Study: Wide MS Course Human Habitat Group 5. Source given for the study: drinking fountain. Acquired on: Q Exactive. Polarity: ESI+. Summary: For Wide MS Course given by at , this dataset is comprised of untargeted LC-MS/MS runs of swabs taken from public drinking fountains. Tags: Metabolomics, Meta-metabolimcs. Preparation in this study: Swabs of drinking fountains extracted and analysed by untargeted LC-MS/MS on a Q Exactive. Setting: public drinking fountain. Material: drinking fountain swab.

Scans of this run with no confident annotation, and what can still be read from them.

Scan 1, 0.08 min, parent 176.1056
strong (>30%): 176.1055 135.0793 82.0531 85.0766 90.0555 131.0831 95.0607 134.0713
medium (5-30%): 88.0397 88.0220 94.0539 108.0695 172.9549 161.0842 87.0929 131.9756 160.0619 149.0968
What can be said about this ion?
Small ions: 134.0713 C7H8N3+. No formula scored well. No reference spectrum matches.

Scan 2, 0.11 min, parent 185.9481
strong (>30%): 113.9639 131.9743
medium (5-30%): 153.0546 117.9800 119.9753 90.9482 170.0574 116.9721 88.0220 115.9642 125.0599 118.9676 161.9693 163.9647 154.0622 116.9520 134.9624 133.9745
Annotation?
Likely inorganic or metal-containing ion.

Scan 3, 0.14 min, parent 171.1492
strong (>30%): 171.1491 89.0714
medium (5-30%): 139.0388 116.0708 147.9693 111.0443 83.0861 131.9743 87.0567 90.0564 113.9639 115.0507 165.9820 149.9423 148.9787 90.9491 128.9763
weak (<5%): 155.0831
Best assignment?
Best ion formula, uncertain: C9H19N2O+.

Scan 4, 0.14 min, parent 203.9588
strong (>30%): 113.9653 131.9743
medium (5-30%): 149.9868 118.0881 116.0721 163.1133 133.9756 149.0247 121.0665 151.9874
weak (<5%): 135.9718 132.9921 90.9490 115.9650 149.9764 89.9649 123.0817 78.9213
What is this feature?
Likely inorganic or metal-containing ion. This scan alone may not settle the call.

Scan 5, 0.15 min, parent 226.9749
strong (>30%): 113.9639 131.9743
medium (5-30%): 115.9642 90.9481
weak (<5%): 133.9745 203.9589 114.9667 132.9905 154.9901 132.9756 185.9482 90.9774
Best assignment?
Likely inorganic or metal-containing ion.

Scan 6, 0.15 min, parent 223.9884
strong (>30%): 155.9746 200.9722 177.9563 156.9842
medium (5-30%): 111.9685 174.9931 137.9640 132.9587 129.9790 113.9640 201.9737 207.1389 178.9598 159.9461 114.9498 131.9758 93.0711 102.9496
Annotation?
Likely inorganic or metal-containing ion.

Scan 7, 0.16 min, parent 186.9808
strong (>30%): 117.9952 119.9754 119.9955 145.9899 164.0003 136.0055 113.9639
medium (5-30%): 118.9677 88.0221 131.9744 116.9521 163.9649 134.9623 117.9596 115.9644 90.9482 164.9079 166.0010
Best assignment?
Likely inorganic or metal-containing ion. This scan alone may not settle the call.

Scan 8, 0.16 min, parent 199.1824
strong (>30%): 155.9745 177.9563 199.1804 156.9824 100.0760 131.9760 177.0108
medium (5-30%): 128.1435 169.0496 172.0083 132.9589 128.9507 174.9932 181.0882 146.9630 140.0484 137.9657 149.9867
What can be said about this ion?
Small ions: 128.1435 C8H18N+, 100.0760 C5H10NO+. No formula scored well. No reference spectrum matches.
